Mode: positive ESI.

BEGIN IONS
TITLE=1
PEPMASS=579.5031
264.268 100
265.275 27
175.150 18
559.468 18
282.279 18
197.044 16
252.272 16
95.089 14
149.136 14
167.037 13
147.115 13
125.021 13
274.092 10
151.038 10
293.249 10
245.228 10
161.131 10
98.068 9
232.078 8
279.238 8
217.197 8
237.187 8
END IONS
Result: Unknown. RT 555 s.

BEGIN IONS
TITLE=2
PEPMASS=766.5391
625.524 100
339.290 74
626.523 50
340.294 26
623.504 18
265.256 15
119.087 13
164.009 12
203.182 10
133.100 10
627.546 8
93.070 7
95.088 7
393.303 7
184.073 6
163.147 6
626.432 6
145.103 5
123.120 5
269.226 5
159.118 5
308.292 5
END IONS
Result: Ion formula C43H77NO8P+; adduct and structure open. RT 558 s.

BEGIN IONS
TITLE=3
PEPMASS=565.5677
282.280 100 C18H36NO+
310.311 94 C20H40NO+
311.315 22
283.282 17
299.304 15
309.328 15 C20H41N2+
281.296 14 C18H37N2+
327.335 13
565.562 5 C36H73N2O2+ precursor
300.309 3
328.343 3
END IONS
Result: Likely N-[2-(hexadecanoylamino)ethyl]octadecanamide, CCCCCCCCCCCCCCCCCC(=O)NCCNC(=O)CCCCCCCCCCCCCCC or a close isomer (C36H72N2O2, [M+H]+). RT 559 s.
Candidates for C36H72N2O2 [M+H]+, with the chance of each: N-[2-(hexadecanoylamino)ethyl]octadecanamide, CCCCCCCCCCCCCCCCCC(=O)NCCNC(=O)CCCCCCCCCCCCCCC: 0.73; none of these: 0.27

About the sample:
Organism: Homo sapiens
MS platform: maXis
Material: plasma
Dataset: S aureus infection biomarkers
Keywords: GNPS, Metabolomics, plasma, human
